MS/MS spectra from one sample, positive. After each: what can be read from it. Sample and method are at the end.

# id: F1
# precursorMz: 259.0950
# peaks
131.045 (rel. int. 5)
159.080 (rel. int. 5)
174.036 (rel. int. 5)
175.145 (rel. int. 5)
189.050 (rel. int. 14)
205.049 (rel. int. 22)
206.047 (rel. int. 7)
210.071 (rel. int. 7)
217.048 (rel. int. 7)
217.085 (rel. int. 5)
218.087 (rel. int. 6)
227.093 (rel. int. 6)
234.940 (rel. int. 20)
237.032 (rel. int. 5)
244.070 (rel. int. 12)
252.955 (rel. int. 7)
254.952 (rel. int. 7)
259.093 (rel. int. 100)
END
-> Neutral losses: C2H2O to 217.085, C3H6 to 217.048. No confident formula. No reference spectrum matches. Eluted at 5.5 min.

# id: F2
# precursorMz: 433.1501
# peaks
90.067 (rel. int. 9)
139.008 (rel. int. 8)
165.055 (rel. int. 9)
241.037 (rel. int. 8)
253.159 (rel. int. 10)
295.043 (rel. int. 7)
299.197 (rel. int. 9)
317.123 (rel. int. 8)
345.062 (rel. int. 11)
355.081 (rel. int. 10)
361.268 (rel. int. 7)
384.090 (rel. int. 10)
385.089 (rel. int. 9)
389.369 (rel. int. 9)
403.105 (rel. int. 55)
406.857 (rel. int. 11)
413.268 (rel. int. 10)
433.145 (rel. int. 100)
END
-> Ion formula probably C22H25O9+. Eluted at 5.5 min.

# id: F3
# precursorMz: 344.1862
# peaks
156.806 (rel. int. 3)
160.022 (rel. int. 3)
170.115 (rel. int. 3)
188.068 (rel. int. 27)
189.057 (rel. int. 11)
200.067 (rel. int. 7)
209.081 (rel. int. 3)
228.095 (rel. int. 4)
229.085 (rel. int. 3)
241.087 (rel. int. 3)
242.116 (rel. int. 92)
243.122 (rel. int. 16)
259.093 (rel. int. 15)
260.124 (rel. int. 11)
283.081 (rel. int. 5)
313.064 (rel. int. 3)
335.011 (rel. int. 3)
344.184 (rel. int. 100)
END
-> Ion formula probably C20H26NO4+. This scan alone may not settle the call. (p = 0.80). Eluted at 5.5 min.
Peaks: 344.184 C20H26NO4+ precursor; 242.116 C15H16NO2+ (loss of C5H10O2)

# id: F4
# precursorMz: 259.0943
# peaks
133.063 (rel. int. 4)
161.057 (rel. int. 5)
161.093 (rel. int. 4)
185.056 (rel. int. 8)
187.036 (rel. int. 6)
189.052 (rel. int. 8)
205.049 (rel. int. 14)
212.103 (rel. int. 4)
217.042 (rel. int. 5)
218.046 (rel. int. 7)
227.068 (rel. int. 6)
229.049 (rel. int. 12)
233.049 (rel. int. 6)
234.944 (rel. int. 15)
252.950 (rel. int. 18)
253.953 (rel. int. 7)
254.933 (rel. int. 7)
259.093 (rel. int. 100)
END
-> Neutral losses: CH4O to 227.068. No confident formula. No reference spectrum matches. Eluted at 5.5 min.

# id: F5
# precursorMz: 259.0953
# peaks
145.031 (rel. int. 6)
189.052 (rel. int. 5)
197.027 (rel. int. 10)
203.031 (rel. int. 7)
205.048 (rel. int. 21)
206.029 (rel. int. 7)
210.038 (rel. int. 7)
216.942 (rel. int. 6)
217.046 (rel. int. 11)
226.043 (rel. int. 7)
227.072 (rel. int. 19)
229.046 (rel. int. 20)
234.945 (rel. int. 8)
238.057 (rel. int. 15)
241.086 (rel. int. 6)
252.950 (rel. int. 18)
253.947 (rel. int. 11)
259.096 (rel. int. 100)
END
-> Ion formula probably C15H15O4+. Eluted at 5.6 min.

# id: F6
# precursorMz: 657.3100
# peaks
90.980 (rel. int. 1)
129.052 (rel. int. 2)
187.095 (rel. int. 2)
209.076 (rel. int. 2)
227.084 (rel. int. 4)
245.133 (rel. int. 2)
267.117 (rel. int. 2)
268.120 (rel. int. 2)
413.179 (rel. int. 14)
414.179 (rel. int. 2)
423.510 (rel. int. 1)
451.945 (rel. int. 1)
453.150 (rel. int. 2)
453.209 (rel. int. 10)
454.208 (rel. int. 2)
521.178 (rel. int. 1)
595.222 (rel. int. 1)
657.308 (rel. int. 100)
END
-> Ion formula probably C30H50NaO14+. (p = 0.51). Eluted at 5.6 min.
Peaks: 657.308 C30H50NaO14+ precursor; 267.117 C21H15+; 209.076 C9H14NaO4+; 129.052 C4H10NaO3+; 90.980 C3NaO2+

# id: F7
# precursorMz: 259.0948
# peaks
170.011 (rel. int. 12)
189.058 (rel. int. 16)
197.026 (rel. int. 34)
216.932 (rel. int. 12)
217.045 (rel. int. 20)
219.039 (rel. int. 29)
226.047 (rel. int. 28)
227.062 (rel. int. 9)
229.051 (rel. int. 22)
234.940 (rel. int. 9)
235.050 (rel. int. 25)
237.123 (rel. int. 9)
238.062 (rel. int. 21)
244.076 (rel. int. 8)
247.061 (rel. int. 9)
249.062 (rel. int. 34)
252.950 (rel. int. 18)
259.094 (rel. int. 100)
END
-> The ion is C15H15O4+. This scan alone may not settle the call. Much of the strong signal is not assigned to this ion. Eluted at 5.6 min.

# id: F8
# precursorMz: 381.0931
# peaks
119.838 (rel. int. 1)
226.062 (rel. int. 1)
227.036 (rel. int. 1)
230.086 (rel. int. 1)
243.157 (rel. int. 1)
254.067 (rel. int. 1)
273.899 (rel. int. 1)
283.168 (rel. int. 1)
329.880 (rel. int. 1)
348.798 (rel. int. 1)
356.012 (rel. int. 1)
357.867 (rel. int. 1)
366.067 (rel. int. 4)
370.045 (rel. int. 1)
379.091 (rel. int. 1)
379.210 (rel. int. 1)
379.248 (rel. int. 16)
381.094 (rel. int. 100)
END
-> The ion is C19H18NaO7+. Another ion of the same compound would help confirm this. Eluted at 5.6 min.

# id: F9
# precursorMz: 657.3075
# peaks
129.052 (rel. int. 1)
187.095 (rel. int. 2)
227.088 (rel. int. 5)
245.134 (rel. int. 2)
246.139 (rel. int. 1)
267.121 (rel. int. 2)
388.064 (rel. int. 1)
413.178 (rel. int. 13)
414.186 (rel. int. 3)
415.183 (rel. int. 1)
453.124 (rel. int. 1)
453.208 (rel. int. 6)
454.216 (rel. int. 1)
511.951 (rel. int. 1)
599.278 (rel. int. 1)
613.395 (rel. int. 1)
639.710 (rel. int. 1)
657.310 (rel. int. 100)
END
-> Ion formula probably C30H50NaO14+. (p = 0.51). Eluted at 5.6 min.
Peaks: 657.310 C30H50NaO14+ precursor; 245.134 C10H22NaO5+; 227.088 C9H16NaO5+; 129.052 C4H10NaO3+

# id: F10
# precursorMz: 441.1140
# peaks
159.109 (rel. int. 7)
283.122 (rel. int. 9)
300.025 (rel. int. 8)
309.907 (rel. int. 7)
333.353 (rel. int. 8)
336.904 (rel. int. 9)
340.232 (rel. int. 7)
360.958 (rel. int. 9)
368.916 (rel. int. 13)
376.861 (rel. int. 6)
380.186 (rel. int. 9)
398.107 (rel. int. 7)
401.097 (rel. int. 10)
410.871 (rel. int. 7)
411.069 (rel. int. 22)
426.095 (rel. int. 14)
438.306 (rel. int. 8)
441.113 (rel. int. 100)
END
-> The ion is C21H22NaO9+. This scan alone may not settle the call. Eluted at 5.7 min.

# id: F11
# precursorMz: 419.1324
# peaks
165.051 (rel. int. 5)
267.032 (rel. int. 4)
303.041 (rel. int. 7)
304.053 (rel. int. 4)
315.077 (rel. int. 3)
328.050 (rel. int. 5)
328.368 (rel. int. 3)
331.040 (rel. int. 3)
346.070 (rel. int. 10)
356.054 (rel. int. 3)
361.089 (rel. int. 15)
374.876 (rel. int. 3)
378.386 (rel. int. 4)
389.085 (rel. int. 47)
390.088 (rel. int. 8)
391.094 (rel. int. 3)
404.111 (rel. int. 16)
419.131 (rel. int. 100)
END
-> C21H23O9+; most likely C21H22O9 as [M+H]+. No structure assigned. (p = 0.83). Eluted at 5.7 min.
Peaks: 419.131 C21H23O9+ precursor; 389.085 C19H17O9+ (loss of C2H6); 361.089 C18H17O8+ (loss of C3H6O)

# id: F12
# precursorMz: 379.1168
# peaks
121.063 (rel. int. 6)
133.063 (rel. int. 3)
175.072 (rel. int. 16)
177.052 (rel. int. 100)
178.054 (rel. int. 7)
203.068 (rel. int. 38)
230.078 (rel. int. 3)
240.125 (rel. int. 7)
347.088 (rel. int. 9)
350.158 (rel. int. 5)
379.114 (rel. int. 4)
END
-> Ion formula probably C22H19O6+. Much of the strong signal is not assigned to this ion. Eluted at 5.7 min.

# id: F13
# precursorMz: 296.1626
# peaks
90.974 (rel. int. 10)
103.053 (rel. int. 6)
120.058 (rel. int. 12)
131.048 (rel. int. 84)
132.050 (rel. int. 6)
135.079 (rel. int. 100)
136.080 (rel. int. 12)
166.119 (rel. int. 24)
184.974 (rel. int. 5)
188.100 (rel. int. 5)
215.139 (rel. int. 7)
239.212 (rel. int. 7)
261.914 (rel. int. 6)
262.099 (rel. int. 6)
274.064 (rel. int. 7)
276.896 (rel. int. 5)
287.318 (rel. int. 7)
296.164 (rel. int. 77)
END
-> The ion is C19H22NO2+. This scan alone may not settle the call. (p = 0.96). Eluted at 5.7 min.
Peaks: 296.164 C19H22NO2+ precursor; 135.079 C9H11O+ (loss of C10H11NO); 131.048 C9H7O+ (loss of C10H15NO); 103.053 C8H7+ (loss of C11H15NO2)

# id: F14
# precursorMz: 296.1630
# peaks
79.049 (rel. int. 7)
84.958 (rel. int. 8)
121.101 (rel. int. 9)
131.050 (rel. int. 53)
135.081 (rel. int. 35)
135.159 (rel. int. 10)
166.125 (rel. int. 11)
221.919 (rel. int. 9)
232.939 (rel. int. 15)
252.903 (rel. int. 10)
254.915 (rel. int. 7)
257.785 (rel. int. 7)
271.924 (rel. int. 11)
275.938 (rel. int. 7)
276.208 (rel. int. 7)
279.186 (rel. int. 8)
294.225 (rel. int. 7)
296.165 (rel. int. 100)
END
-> The ion is C19H22NO2+. This scan alone may not settle the call. Eluted at 5.7 min.

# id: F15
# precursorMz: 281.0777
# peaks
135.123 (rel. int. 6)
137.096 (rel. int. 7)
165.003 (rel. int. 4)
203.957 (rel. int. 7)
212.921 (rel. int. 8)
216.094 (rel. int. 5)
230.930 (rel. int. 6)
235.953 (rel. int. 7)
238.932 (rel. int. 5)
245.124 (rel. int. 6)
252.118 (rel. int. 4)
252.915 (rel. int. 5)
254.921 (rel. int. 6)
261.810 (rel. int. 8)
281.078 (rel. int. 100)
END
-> Ion formula probably C15H14NaO4+. This scan alone may not settle the call. Eluted at 5.8 min.

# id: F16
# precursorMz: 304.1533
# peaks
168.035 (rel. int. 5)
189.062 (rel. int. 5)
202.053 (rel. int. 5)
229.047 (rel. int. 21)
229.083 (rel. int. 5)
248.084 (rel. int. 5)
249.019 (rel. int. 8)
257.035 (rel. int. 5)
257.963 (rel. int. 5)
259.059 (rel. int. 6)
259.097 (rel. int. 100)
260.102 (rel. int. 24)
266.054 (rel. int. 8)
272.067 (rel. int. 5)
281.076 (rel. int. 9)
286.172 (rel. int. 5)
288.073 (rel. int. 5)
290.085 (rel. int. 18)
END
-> The ion is C17H22NO4+. This scan alone may not settle the call. (p = 0.97). Eluted at 5.8 min.
Peaks: 259.097 C15H15O4+ (loss of C2H7N)

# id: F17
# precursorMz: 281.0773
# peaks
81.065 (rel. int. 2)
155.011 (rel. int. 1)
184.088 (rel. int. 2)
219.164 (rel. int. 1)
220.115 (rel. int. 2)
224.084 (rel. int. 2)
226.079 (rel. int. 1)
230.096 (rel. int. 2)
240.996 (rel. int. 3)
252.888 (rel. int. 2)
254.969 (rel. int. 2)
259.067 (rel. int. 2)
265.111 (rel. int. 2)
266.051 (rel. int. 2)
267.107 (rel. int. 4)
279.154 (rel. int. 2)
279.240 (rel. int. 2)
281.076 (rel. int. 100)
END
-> Ion formula probably C15H14NaO4+. This scan alone may not settle the call. Eluted at 5.8 min.

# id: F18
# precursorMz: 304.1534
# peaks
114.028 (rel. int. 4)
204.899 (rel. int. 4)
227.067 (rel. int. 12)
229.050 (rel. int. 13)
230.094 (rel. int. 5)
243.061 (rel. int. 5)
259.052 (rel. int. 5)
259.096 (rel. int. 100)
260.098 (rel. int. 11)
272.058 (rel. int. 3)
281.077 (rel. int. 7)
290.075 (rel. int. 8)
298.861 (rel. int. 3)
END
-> Ion formula probably C17H22NO4+. (p = 0.73). Eluted at 5.8 min.
Peaks: 259.096 C15H15O4+ (loss of C2H7N)

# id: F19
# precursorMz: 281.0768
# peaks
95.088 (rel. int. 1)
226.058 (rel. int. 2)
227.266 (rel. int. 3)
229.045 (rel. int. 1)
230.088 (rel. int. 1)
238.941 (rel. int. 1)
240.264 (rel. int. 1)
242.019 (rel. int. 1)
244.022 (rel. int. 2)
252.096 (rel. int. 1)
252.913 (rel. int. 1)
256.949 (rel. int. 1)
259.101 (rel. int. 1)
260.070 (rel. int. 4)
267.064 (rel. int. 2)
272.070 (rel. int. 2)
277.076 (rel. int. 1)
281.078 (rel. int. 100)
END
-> Ion formula probably C15H14NaO4+. This scan alone may not settle the call. Eluted at 5.8 min.

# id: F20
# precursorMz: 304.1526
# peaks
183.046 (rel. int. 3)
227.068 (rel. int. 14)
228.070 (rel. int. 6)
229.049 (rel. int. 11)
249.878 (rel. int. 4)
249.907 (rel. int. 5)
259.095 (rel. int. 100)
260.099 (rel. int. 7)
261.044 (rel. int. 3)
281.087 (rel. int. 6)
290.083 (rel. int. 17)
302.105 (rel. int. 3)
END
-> Ion formula probably C17H22NO4+. (p = 0.73). Eluted at 5.8 min.
Peaks: 259.095 C15H15O4+ (loss of C2H7N); 227.068 C14H11O3+ (loss of C3H11NO)

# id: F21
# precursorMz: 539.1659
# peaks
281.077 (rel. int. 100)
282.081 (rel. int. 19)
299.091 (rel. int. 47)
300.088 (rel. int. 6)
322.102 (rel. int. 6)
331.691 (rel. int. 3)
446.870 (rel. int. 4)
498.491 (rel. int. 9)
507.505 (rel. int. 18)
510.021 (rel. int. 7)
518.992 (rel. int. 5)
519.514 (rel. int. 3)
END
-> Ion formula probably C30H28NaO8+. This scan alone may not settle the call. (p = 0.83). Eluted at 5.8 min.
Peaks: 281.077 C15H14NaO4+

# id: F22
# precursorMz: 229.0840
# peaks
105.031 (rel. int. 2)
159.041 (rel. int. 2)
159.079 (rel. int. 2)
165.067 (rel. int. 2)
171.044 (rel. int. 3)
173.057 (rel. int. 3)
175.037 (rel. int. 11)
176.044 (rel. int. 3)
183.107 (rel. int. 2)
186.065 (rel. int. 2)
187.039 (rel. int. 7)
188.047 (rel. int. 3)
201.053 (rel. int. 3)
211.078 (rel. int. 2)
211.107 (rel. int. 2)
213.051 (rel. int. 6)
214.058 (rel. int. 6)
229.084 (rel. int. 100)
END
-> The ion is C14H13O3+. This scan alone may not settle the call. Eluted at 5.9 min.

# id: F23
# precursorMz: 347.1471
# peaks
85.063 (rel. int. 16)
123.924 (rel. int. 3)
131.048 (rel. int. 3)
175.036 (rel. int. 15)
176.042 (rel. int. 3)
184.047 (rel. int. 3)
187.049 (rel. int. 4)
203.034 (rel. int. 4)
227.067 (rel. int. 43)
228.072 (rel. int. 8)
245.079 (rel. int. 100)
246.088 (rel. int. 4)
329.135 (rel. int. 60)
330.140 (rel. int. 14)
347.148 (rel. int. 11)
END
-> Ion formula probably C17H24NaO6+. This scan alone may not settle the call. (p = 0.79). Eluted at 5.9 min.
Peaks: 347.148 C17H24NaO6+ precursor; 329.135 C17H22NaO5+ (loss of H2O); 227.067 C12H12NaO3+ (loss of C5H12O3); 175.036 C8H8NaO3+ (loss of C9H16O3); 85.063 C5H9O+

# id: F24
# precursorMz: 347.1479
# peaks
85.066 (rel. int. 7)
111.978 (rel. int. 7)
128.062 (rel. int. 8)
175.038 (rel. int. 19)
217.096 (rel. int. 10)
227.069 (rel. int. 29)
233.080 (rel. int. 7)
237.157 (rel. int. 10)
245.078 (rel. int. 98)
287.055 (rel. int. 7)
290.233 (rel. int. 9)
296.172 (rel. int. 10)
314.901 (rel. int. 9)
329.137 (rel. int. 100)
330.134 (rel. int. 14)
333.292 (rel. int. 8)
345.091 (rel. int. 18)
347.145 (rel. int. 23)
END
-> C19H23O6+; most likely C19H22O6 as [M+H]+. No structure assigned. Likely class: Coumarins and derivatives. (p = 0.83). Eluted at 5.9 min.
Structure candidates for C19H22O6 [M+H]+, most likely first: 21% CC(C)CC(=O)OC1C(O)c2c(ccc3ccc(=O)oc23)OC1(C)C; 79% not listed
Peaks: 347.145 C19H23O6+ precursor; 329.137 C19H21O5+ (loss of H2O); 233.080 C13H13O4+ (loss of C6H10O2); 227.069 C14H11O3+ (loss of C5H12O3); 175.038 C10H7O3+ (loss of C9H16O3); 85.066 C5H9O+

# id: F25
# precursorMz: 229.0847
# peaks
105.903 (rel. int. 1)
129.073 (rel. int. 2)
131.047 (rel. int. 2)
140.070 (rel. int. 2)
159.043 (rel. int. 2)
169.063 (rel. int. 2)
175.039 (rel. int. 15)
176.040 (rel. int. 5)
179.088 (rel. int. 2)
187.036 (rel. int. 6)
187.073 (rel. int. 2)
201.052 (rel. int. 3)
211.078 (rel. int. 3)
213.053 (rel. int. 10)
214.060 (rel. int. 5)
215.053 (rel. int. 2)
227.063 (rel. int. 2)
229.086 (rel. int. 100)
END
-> The ion is C14H13O3+. This scan alone may not settle the call. Eluted at 6.0 min.

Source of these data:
Organism: Citrus sinensis
Acquired on: maXis 4G
Preparation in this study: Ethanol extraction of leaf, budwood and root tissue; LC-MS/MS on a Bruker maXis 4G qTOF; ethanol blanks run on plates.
Health: Survivor
Setting: orchard grove
Disease rating: 2
Strain: Parson Brown scion
Material: Leaf
Extract: ethanol
Genotype: rootstock Sour Orange
Dataset: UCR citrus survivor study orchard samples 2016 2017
